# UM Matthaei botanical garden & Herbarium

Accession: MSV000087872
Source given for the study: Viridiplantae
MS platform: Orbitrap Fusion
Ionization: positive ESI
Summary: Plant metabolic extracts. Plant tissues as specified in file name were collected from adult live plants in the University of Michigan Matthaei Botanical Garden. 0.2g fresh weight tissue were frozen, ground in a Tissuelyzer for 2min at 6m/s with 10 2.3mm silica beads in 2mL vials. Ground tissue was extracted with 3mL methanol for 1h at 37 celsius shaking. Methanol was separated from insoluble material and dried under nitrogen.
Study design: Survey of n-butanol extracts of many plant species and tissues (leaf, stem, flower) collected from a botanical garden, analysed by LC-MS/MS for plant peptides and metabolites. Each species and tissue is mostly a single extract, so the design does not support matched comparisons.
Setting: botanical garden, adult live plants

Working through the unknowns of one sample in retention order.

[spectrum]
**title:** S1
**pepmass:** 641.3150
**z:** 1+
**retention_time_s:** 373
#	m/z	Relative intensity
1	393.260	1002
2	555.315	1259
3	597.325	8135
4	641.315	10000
Ion C30H50NaO13+, likely [M+Na]+ of C30H50O13; structure open. Confidence 0.86.
Annotated peaks: 555.315 C27H48NaO10+ (C3H2O3 lost); 597.325 C29H50NaO11+ (CO2 lost); 641.315 precursor

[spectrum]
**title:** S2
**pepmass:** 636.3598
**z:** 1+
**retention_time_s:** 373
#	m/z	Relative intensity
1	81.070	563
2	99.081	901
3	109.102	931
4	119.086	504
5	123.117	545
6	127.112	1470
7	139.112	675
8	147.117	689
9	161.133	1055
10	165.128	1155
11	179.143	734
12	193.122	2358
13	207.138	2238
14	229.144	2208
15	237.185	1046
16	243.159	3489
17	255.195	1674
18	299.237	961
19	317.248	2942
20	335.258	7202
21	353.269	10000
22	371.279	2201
Ion C30H54NO13+, likely [M+NH4]+ of C30H50O13; structure open. A better scan would help confirm this. Confidence 0.78.
Annotated peaks: 81.070 C6H9+; 99.081 C6H11O+; 109.102 C8H13+; 119.086 C9H11+; 123.117 C9H15+; 127.112 C8H15O+; 139.112 C9H15O+; 147.117 C11H15+; 161.133 C12H17+; 165.128 C11H17O+; 179.143 C12H19O+; 193.122 C12H17O2+; 207.138 C13H19O2+; 229.144 C12H21O4+; 237.185 C15H25O2+; 243.159 C13H23O4+; 255.195 C15H27O3+; 299.237 C21H31O+; 317.248 C21H33O2+; 335.258 C21H35O3+; 353.269 C21H37O4+; 371.279 C21H39O5+

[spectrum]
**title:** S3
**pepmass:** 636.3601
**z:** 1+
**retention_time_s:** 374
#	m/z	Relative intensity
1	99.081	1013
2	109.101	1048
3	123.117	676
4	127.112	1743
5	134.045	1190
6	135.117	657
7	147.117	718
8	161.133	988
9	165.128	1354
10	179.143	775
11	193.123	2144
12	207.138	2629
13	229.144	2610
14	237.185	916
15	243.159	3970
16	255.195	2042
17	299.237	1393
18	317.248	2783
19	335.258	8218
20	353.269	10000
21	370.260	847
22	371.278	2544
Ion C30H54NO13+, likely [M+NH4]+ of C30H50O13; structure open. A better scan would help confirm this. Confidence 0.79.
Annotated peaks: 99.081 C6H11O+; 109.101 C8H13+; 123.117 C9H15+; 127.112 C8H15O+; 135.117 C10H15+; 147.117 C11H15+; 161.133 C12H17+; 165.128 C11H17O+; 179.143 C12H19O+; 193.123 C12H17O2+; 207.138 C13H19O2+; 229.144 C12H21O4+; 237.185 C15H25O2+; 243.159 C13H23O4+; 255.195 C15H27O3+; 299.237 C21H31O+; 317.248 C21H33O2+; 335.258 C21H35O3+; 353.269 C21H37O4+; 370.260 C20H36NO5+; 371.278 C21H39O5+

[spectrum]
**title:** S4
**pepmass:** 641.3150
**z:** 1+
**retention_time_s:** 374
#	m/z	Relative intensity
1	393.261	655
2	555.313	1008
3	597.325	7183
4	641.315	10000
Ion C30H50NaO13+, likely [M+Na]+ of C30H50O13; structure open. Confidence 0.86.
Annotated peaks: 393.261 C21H38NaO5+; 555.313 C27H48NaO10+ (C3H2O3 lost); 597.325 C29H50NaO11+ (CO2 lost); 641.315 precursor

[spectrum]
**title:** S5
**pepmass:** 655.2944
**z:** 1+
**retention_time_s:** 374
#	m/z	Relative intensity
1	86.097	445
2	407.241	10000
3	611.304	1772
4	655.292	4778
Best ion formula, uncertain: C30H48NaO14+. Confidence 0.81.
Annotated peaks: 407.241 C21H36NaO6+; 611.304 C29H48NaO12+ (CO2 lost); 655.292 precursor

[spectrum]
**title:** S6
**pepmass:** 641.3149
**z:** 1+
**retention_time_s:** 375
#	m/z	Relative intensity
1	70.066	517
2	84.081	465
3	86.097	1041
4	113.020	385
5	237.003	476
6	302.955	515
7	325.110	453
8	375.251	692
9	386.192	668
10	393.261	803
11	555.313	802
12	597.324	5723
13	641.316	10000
Mass differences fit CO2 to 597.324. Small ions: 86.097 C5H12N+, 84.081 C5H10N+.

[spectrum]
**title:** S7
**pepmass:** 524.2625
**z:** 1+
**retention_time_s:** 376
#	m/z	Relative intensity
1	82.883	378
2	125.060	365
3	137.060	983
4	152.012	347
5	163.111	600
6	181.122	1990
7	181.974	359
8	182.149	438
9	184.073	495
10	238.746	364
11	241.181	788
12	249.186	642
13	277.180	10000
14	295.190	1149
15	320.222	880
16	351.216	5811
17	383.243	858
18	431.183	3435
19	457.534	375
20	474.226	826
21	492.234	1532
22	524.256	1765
Ranked ion formulas (unconfirmed): C23H43NO10P+ (score 0.45, explains 86%); C28H39NNaO7+ (score 0.10, explains 86%).

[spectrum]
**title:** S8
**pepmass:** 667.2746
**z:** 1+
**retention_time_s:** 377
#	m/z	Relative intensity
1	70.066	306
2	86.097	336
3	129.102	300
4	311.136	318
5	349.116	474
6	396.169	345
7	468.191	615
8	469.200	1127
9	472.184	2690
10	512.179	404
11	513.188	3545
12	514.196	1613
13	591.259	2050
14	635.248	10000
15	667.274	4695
Ion C35H40N4NaO8+, likely [M+Na]+ of C35H40N4O8; structure open. Confidence 0.95.
Candidates for C35H40N4O8 [M+Na]+, with the chance of each: C=CC1=C(C)C(Cc2[nH]c(C3c4[nH]c(Cc5[nH]c(C=O)c(C)c5CCO)c(C)c4C(=O)C3C(=O)OC)c(CCC(=O)O)c2C)NC1=O: 0.25; not listed: 0.75
Annotated peaks: 472.184 C25H27N3NaO5+; 512.179 C27H27N3NaO6+; 514.196 C27H29N3NaO6+; 635.248 C34H36N4NaO7+ (CH4O lost); 667.274 precursor

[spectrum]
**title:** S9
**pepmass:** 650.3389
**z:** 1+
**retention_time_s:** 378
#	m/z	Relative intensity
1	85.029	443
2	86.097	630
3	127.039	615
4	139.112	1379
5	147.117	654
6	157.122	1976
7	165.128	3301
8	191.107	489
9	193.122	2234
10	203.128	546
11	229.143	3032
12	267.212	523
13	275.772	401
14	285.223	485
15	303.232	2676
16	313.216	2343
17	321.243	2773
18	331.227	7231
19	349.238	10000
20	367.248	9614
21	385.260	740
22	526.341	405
Ion C30H52NO14+, likely [M+NH4]+ of C30H48O14; structure open. Confidence 0.80.
Annotated peaks: 85.029 C4H5O2+; 127.039 C6H7O3+; 139.112 C9H15O+; 147.117 C11H15+; 157.122 C9H17O2+; 165.128 C11H17O+; 191.107 C12H15O2+; 193.122 C12H17O2+; 203.128 C10H19O4+; 229.143 C12H21O4+; 267.212 C20H27+; 285.223 C20H29O+; 303.232 C20H31O2+; 313.216 C21H29O2+; 321.243 C20H33O3+; 331.227 C21H31O3+; 349.238 C21H33O4+; 367.248 C21H35O5+; 385.260 C21H37O6+

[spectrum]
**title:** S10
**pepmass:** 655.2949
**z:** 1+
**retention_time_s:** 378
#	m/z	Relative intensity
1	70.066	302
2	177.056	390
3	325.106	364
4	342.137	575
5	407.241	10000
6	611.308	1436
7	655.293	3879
Composition C30H48NaO14+; not identified further. A better scan would help confirm this. Confidence 0.93.
Annotated peaks: 407.241 C21H36NaO6+; 655.293 precursor

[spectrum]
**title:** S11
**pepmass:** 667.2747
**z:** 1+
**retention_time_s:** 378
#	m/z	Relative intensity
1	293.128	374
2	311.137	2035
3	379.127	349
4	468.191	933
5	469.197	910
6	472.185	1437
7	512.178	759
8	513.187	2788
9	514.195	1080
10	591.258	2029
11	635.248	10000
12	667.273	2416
Ion C35H40N4NaO8+, likely [M+Na]+ of C35H40N4O8; structure open. Class: Tetrapyrroles and derivatives. Confidence 0.95.
Candidates for C35H40N4O8 [M+Na]+, with the chance of each: C=CC1=C(C)C(Cc2[nH]c(C3c4[nH]c(Cc5[nH]c(C=O)c(C)c5CCO)c(C)c4C(=O)C3C(=O)OC)c(CCC(=O)O)c2C)NC1=O: 0.25; not listed: 0.75
Annotated peaks: 311.137 C16H20N2NaO3+; 472.185 C25H27N3NaO5+; 512.178 C27H27N3NaO6+; 514.195 C27H29N3NaO6+; 591.258 C33H36N4NaO5+ (C2H4O3 lost); 635.248 C34H36N4NaO7+ (CH4O lost); 667.273 precursor

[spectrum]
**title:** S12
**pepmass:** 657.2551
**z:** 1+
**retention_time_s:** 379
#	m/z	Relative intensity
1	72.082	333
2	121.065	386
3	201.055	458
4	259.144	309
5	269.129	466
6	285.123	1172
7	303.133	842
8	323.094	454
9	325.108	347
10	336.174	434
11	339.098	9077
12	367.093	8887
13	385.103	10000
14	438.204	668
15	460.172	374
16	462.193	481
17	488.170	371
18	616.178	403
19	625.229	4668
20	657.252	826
Best ion formula, uncertain: C35H37N4O9+. Class: Tetrapyrroles and derivatives. Confidence 0.77.
Annotated peaks: 201.055 C12H9O3+; 269.129 C16H17N2O2+; 285.123 C16H17N2O3+; 303.133 C16H19N2O4+; 323.094 C20H11N4O+; 336.174 C25H22N+; 339.098 C18H15N2O5+; 367.093 C19H15N2O6+; 385.103 C19H17N2O7+; 438.204 C24H28N3O5+; 462.193 C27H28NO6+; 625.229 C34H33N4O8+ (CH4O lost); 657.252 precursor

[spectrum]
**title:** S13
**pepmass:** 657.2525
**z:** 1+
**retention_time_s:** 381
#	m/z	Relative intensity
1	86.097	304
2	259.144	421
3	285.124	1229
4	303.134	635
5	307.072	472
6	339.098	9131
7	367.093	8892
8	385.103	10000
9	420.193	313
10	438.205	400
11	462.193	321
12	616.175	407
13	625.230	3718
Best ion formula, uncertain: C35H37N4O9+. Confidence 0.77.
Annotated peaks: 259.144 C15H19N2O2+; 285.124 C16H17N2O3+; 303.134 C16H19N2O4+; 307.072 C17H11N2O4+; 339.098 C18H15N2O5+; 367.093 C19H15N2O6+; 385.103 C19H17N2O7+; 625.230 C34H33N4O8+ (CH4O lost)

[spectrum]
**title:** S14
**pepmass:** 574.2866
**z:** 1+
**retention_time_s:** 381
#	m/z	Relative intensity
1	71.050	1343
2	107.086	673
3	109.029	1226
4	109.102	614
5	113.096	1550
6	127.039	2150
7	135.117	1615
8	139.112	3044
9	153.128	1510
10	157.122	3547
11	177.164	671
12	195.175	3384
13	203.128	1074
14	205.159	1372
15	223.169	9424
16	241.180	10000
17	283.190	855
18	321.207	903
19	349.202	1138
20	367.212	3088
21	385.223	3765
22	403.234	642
Best ion formula, uncertain: C27H44NO12+. Confidence 0.81.
Annotated peaks: 71.050 C4H7O+; 107.086 C8H11+; 109.029 C6H5O2+; 109.102 C8H13+; 113.096 C7H13O+; 127.039 C6H7O3+; 135.117 C10H15+; 139.112 C9H15O+; 153.128 C10H17O+; 157.122 C9H17O2+; 177.164 C13H21+; 195.175 C13H23O+; 203.128 C10H19O4+; 205.159 C14H21O+; 223.169 C14H23O2+; 241.180 C14H25O3+; 283.190 C16H27O4+; 321.207 C19H29O4+; 349.202 C20H29O5+; 367.212 C20H31O6+; 385.223 C20H33O7+; 403.234 C20H35O8+

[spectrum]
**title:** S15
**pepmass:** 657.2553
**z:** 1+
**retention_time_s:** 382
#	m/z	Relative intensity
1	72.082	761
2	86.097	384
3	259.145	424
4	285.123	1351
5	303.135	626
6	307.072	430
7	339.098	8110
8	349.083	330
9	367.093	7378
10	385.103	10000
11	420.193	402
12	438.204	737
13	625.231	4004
Best ion formula, uncertain: C35H37N4O9+. Confidence 0.77.
Annotated peaks: 72.082 C4H10N+; 259.145 C15H19N2O2+; 285.123 C16H17N2O3+; 303.135 C16H19N2O4+; 307.072 C17H11N2O4+; 339.098 C18H15N2O5+; 367.093 C19H15N2O6+; 385.103 C19H17N2O7+; 420.193 C24H26N3O4+; 438.204 C24H28N3O5+; 625.231 C34H33N4O8+ (CH4O lost)

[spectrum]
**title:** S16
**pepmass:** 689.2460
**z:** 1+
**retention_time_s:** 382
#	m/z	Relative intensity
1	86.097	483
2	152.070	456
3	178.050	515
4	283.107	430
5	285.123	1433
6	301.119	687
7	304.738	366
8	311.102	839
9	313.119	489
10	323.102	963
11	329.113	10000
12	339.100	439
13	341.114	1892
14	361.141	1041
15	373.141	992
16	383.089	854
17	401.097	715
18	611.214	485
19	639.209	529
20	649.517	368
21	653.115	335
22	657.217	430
Ion C35H37N4O11+, likely [M+H]+ of C35H36N4O11; structure open. A better scan would help confirm this. Confidence 0.72.
Annotated peaks: 86.097 C5H12N+; 152.070 C8H10NO2+; 178.050 C9H8NO3+; 285.123 C16H17N2O3+; 301.119 C16H17N2O4+; 311.102 C17H15N2O4+; 313.119 C17H17N2O4+; 323.102 C18H15N2O4+; 329.113 C17H17N2O5+; 341.114 C18H17N2O5+; 361.141 C18H21N2O6+; 373.141 C19H21N2O6+; 383.089 C19H15N2O7+; 401.097 C19H17N2O8+; 611.214 C33H31N4O8+ (C2H6O3 lost); 639.209 C34H31N4O9+ (CH6O2 lost)

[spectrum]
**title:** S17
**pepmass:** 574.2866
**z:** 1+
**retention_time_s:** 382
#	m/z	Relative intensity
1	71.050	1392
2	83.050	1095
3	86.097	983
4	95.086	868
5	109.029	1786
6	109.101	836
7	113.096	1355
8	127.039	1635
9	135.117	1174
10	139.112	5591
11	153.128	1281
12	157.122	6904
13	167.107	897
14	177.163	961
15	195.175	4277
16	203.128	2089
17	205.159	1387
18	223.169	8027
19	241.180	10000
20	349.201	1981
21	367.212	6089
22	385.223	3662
Best ion formula, uncertain: C27H44NO12+. Confidence 0.81.
Annotated peaks: 71.050 C4H7O+; 83.050 C5H7O+; 95.086 C7H11+; 109.029 C6H5O2+; 109.101 C8H13+; 113.096 C7H13O+; 127.039 C6H7O3+; 135.117 C10H15+; 139.112 C9H15O+; 153.128 C10H17O+; 157.122 C9H17O2+; 167.107 C10H15O2+; 177.163 C13H21+; 195.175 C13H23O+; 203.128 C10H19O4+; 205.159 C14H21O+; 223.169 C14H23O2+; 241.180 C14H25O3+; 349.201 C20H29O5+; 367.212 C20H31O6+; 385.223 C20H33O7+

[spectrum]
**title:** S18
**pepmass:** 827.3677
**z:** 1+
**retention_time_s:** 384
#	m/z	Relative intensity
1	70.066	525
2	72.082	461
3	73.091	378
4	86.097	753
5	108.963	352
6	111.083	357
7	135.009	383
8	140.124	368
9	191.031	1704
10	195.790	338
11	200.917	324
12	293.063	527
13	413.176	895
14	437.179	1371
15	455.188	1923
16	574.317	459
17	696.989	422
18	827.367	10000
Small ions: 86.097 C5H12N+, 70.066 C4H8N+.

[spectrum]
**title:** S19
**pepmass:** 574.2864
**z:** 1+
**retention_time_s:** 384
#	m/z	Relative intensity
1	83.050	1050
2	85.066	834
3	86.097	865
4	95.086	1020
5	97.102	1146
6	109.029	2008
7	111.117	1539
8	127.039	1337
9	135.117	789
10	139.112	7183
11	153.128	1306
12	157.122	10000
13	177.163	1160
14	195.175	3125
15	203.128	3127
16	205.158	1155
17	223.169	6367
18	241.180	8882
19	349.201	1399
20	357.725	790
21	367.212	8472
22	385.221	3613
Best ion formula, uncertain: C27H44NO12+. Confidence 0.81.
Annotated peaks: 83.050 C5H7O+; 85.066 C5H9O+; 95.086 C7H11+; 97.102 C7H13+; 109.029 C6H5O2+; 111.117 C8H15+; 127.039 C6H7O3+; 135.117 C10H15+; 139.112 C9H15O+; 153.128 C10H17O+; 157.122 C9H17O2+; 177.163 C13H21+; 195.175 C13H23O+; 203.128 C10H19O4+; 205.158 C14H21O+; 223.169 C14H23O2+; 241.180 C14H25O3+; 349.201 C20H29O5+; 367.212 C20H31O6+; 385.221 C20H33O7+

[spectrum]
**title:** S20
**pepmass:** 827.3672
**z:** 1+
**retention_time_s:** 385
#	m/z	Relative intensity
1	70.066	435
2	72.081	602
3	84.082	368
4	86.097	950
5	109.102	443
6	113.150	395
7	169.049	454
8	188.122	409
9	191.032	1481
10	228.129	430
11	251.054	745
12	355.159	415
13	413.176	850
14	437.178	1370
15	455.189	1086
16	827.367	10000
Small ions: 109.102 C8H13+, 86.097 C5H12N+, 72.081 C4H10N+, 70.066 C4H8N+.

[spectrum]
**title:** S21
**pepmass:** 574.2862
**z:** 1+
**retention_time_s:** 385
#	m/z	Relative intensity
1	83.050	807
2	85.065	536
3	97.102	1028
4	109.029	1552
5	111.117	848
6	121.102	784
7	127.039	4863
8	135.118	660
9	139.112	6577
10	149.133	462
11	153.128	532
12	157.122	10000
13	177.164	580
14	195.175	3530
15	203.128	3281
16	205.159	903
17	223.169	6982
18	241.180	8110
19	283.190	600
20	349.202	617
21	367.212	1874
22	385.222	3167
Best ion formula, uncertain: C27H44NO12+. Confidence 0.81.
Annotated peaks: 83.050 C5H7O+; 85.065 C5H9O+; 97.102 C7H13+; 109.029 C6H5O2+; 111.117 C8H15+; 121.102 C9H13+; 127.039 C6H7O3+; 135.118 C10H15+; 139.112 C9H15O+; 149.133 C11H17+; 153.128 C10H17O+; 157.122 C9H17O2+; 177.164 C13H21+; 195.175 C13H23O+; 203.128 C10H19O4+; 205.159 C14H21O+; 223.169 C14H23O2+; 241.180 C14H25O3+; 283.190 C16H27O4+; 349.202 C20H29O5+; 367.212 C20H31O6+; 385.222 C20H33O7+

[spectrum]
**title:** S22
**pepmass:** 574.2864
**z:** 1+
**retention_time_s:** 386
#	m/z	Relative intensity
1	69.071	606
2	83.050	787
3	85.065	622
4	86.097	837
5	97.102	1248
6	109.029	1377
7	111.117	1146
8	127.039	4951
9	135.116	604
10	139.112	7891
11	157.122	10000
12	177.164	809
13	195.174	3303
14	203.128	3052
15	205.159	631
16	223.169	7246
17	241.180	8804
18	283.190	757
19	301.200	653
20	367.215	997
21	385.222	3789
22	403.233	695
Best ion formula, uncertain: C27H44NO12+. Confidence 0.81.
Annotated peaks: 69.071 C5H9+; 83.050 C5H7O+; 85.065 C5H9O+; 97.102 C7H13+; 109.029 C6H5O2+; 111.117 C8H15+; 127.039 C6H7O3+; 135.116 C10H15+; 139.112 C9H15O+; 157.122 C9H17O2+; 177.164 C13H21+; 195.174 C13H23O+; 203.128 C10H19O4+; 205.159 C14H21O+; 223.169 C14H23O2+; 241.180 C14H25O3+; 283.190 C16H27O4+; 301.200 C16H29O5+; 385.222 C20H33O7+; 403.233 C20H35O8+
